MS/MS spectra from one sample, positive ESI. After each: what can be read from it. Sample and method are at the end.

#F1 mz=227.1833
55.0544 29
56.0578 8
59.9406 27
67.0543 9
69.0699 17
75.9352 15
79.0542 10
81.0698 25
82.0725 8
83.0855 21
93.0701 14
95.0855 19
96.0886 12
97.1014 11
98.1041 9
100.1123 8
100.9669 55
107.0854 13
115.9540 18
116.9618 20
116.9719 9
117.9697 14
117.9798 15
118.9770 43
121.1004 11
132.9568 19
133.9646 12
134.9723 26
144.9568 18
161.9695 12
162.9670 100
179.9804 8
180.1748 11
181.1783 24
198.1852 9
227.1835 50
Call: Composition C13H24NO2+; not identified further. The selected precursor is its M+1 isotope peak. Retention 5.4 min.

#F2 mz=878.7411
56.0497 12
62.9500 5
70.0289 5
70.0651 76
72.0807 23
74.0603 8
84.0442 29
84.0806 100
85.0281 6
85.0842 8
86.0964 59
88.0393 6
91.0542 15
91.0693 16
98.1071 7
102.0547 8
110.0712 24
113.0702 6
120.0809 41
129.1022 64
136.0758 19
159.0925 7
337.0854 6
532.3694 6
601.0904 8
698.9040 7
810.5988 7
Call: Low-mass fragments fit 136.0758 C8H10NO+, 129.1022 C6H13N2O+, 120.0809 C8H10N+, 113.0702 C5H9N2O+, 110.0712 C5H8N3+, 102.0547 C4H8NO2+, 91.0542 C7H7+, 88.0393 C3H6NO2+, 86.0964 C5H12N+, 85.0281 C4H5O2+, 84.0806 C5H10N+, 84.0442 C4H6NO+, 74.0603 C3H8NO+, 72.0807 C4H10N+, 70.0651 C4H8N+, 56.0497 C3H6N+. Retention 5.2 min.

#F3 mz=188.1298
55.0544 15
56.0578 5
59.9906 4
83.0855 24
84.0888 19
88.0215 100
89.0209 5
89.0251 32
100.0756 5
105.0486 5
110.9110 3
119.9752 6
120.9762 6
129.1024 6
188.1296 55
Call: Tentatively 3-cyclohexyl-1,1-dimethylthiourea, CN(C)C(=S)NC1CCCCC1 (C9H18N2S, [M+H]+). The selected precursor is its M+1 isotope peak. Confidence 0.69. Retention 5.6 min.

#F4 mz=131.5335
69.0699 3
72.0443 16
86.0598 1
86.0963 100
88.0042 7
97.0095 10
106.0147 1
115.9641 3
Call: No confident match or formula. Retention 5.2 min.

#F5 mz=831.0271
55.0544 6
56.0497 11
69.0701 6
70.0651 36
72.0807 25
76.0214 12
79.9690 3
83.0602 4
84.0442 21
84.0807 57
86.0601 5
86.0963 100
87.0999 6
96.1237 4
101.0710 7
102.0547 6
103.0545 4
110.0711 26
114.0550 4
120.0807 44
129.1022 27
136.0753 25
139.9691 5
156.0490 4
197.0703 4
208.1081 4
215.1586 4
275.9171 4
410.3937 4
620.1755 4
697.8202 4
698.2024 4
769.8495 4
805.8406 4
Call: Low-mass fragments fit 136.0753 C8H10NO+, 129.1022 C6H13N2O+, 120.0807 C8H10N+, 110.0711 C5H8N3+, 102.0547 C4H8NO2+, 101.0710 C4H9N2O+, 86.0963 C5H12N+, 84.0807 C5H10N+, 84.0442 C4H6NO+, 72.0807 C4H10N+, 70.0651 C4H8N+, 69.0701 C5H9+, 56.0497 C3H6N+, 55.0544 C4H7+. Retention 5.5 min.

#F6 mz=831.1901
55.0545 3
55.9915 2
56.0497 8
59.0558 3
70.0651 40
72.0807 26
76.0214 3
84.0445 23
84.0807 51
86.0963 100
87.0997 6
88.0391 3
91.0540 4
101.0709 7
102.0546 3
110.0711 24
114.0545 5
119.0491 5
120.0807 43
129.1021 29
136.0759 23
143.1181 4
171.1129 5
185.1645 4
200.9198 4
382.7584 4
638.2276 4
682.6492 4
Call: Low-mass fragments fit 136.0759 C8H10NO+, 129.1021 C6H13N2O+, 120.0807 C8H10N+, 114.0545 C5H8NO2+, 110.0711 C5H8N3+, 101.0709 C4H9N2O+, 86.0963 C5H12N+, 84.0807 C5H10N+, 84.0445 C4H6NO+, 72.0807 C4H10N+, 70.0651 C4H8N+, 56.0497 C3H6N+. Retention 5.5 min.

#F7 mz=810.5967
56.0497 11 C3H6N+
60.0443 6 C2H6NO+
70.0651 54 C4H8N+
72.0807 17 C4H10N+
84.0443 45 C4H6NO+
84.0807 100 C5H10N+
86.0962 56 C5H12N+
101.0708 6
102.0547 22 C4H8NO2+
120.0809 64 C8H10N+
129.1020 61
136.0756 19 C8H10NO+
240.1328 6
607.6720 7
679.3606 7
Call: Likely the lipid PC 36:1 (C44H86NO8P, [M+Na]+). This ion alone may not settle the call. Confidence 0.71. Retention 5.3 min.

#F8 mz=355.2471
55.0545 26 C4H7+
59.0495 6 C3H7O+
64.0230 5
67.0540 6 C5H7+
69.0697 7 C5H9+
79.0540 9 C6H7+
81.0697 14 C6H9+
83.0490 24 C5H7O+
93.0699 16 C7H9+
101.0597 43 C5H9O2+
105.0694 9 C8H9+
107.0850 11 C8H11+
109.0284 17 C6H5O2+
109.1009 9 C8H13+
111.0440 24 C6H7O2+
119.0854 14 C9H11+
121.0279 8 C7H5O2+
121.0643 7 C8H9O+
121.1016 7 C9H13+
129.0545 16 C6H9O3+
141.0700 53 C11H9+
147.0651 12 C6H11O4+
152.0623 12 C12H8+•
153.0002 19
169.0648 16 C12H9O+
175.1478 25 C13H19+
181.0650 14
190.9490 7
193.1578 13 C13H21O+
197.0599 11
257.0979 13
261.0218 100
273.0638 13
273.0887 42
319.2267 11 C20H31O3+
355.2472 12 precursor
Call: Best ion formula, uncertain: C20H35O5+. Confidence 0.54. Retention 5.3 min.

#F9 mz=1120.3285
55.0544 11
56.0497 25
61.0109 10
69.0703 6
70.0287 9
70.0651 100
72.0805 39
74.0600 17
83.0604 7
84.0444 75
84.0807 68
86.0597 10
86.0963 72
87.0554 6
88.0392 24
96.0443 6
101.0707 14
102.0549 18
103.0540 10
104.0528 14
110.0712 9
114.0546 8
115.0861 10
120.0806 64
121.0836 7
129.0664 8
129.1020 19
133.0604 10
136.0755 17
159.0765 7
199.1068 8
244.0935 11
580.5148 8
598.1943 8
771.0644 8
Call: Low-mass fragments fit 159.0765 C6H11N2O3+, 136.0755 C8H10NO+, 129.1020 C6H13N2O+, 120.0806 C8H10N+, 115.0861 C5H11N2O+, 114.0546 C5H8NO2+, 110.0712 C5H8N3+, 103.0540 C8H7+, 102.0549 C4H8NO2+, 101.0707 C4H9N2O+, 96.0443 C5H6NO+, 88.0392 C3H6NO2+, 87.0554 C3H7N2O+, 86.0963 C5H12N+, 86.0597 C4H8NO+, 84.0807 C5H10N+, 84.0444 C4H6NO+, 83.0604 C4H7N2+, 74.0600 C3H8NO+, 72.0805 C4H10N+, 70.0651 C4H8N+, 70.0287 C3H4NO+, 69.0703 C5H9+, 56.0497 C3H6N+, 55.0544 C4H7+. Retention 5.3 min.

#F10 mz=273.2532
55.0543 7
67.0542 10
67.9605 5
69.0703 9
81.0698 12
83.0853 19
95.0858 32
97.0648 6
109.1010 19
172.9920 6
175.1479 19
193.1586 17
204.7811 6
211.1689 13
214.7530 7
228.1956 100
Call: Neutral losses: C2H7N to 228.1956. Low-mass fragments fit 109.1010 C8H13+, 83.0853 C6H11+, 69.0703 C5H9+, 67.0542 C5H7+, 55.0543 C4H7+. Candidate ion formulas, none certain: C15H33N2O2+ 0.42. Retention 5.9 min.

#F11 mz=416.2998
55.0544 20 C4H7+
59.0495 7 C3H7O+
66.0318 5
71.0856 17 C5H11+
79.0545 7 C6H7+
81.0697 8 C6H9+
83.0490 21 C5H7O+
91.0675 7
93.0696 42 C7H9+
99.0802 11 C6H11O+
101.0595 50 C5H9O2+
103.9337 6
105.0697 8 C8H9+
111.0441 31 C6H7O2+
119.0853 13 C9H11+
129.0544 19 C6H9O3+
147.0651 13 C6H11O4+
159.1181 6
178.7915 7
185.0957 10 C13H13O+
189.1637 35 C14H21+
201.1262 11
207.1742 38 C14H23O+
221.1155 8
250.8284 7
317.2109 15 C20H29O3+
335.2202 36 C20H31O4+
353.2319 100 C20H33O5+
396.7783 6
407.0230 6
Call: C22H42NO6+; most likely C22H38O6 as [M+NH4]+. No structure assigned. Confidence 0.83. Retention 5.5 min.
Chance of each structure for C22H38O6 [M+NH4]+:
CCCCCC(=O)CCC1C(O)CC(O)C1CC(=O)CCCCC(=O)OCC (in silico) 6%
CCCCCC(=O)CCC1C(OCC)CC(O)C1CC(=O)CCCCC(=O)O (in silico) 4%
none of these 90%

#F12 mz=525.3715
75.0263 100 C3H7S+
92.0530 20 C3H10NS+
93.0700 9 C7H9+
95.0856 10 C7H11+
98.0600 6 C5H8NO+
109.1338 6
141.9612 6
169.1017 7 C13H13+
199.1489 7
209.1330 12 C16H17+
227.1434 8 C16H19O+
244.0182 6
252.8532 7
298.7040 7
317.2281 12
319.9081 6
335.2368 12 C16H35N2O3S+
371.8218 6
444.2903 27
462.3029 72 C27H44NO3S+
480.3153 52 C27H46NO4S+
Call: Best ion formula, uncertain: C29H53N2O4S+. Confidence 0.65. Retention 6.0 min.

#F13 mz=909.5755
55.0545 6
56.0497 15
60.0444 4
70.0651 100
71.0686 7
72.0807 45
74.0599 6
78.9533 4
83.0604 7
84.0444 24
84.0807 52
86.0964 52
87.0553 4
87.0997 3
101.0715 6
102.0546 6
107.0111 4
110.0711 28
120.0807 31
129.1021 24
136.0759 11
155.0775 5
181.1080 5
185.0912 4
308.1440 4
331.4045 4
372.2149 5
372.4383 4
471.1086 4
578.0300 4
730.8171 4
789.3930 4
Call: Low-mass fragments fit 136.0759 C8H10NO+, 129.1021 C6H13N2O+, 120.0807 C8H10N+, 110.0711 C5H8N3+, 102.0546 C4H8NO2+, 86.0964 C5H12N+, 84.0807 C5H10N+, 84.0444 C4H6NO+, 83.0604 C4H7N2+, 74.0599 C3H8NO+, 72.0807 C4H10N+, 70.0651 C4H8N+, 56.0497 C3H6N+, 55.0545 C4H7+. Retention 5.2 min.

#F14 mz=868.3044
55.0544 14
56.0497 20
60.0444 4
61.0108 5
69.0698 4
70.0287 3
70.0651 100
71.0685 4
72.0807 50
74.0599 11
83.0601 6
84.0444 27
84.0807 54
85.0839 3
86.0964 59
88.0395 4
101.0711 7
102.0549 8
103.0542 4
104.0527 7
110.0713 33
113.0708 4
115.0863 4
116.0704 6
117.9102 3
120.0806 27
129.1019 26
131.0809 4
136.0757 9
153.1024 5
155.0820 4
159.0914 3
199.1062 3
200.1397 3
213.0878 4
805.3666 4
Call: Low-mass fragments fit 136.0757 C8H10NO+, 129.1019 C6H13N2O+, 120.0806 C8H10N+, 116.0704 C5H10NO2+, 110.0713 C5H8N3+, 102.0549 C4H8NO2+, 101.0711 C4H9N2O+, 86.0964 C5H12N+, 84.0807 C5H10N+, 84.0444 C4H6NO+, 83.0601 C4H7N2+, 74.0599 C3H8NO+, 72.0807 C4H10N+, 70.0651 C4H8N+, 56.0497 C3H6N+, 55.0544 C4H7+. Retention 5.2 min.

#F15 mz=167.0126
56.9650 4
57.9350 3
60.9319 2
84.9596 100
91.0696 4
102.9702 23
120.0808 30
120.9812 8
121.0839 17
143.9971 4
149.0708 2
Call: Probably not a sample metabolite as such: calcium adduct ion, CaC5H7N2O2+. Confidence 0.86. Retention 5.3 min.

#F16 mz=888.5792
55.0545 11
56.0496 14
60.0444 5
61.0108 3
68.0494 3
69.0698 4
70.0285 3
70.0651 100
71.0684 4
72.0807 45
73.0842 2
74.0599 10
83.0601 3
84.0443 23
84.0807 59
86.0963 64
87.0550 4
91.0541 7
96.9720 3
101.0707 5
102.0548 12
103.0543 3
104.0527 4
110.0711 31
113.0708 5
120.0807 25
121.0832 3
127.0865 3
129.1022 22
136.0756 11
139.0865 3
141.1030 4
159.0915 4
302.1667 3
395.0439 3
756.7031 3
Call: Low-mass fragments fit 136.0756 C8H10NO+, 129.1022 C6H13N2O+, 120.0807 C8H10N+, 110.0711 C5H8N3+, 102.0548 C4H8NO2+, 101.0707 C4H9N2O+, 91.0541 C7H7+, 86.0963 C5H12N+, 84.0807 C5H10N+, 84.0443 C4H6NO+, 74.0599 C3H8NO+, 72.0807 C4H10N+, 70.0651 C4H8N+, 56.0496 C3H6N+, 55.0545 C4H7+. Retention 5.2 min.

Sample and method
Organism or sample type: Mus musculus
MS platform: Q Exactive
Preparation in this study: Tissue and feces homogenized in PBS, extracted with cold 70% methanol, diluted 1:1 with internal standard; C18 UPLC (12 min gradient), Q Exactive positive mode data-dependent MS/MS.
Extract: 70% methanol
Genotype: Baat knockout
Material: cecum
Project: BAAT knockout mouse metabolome
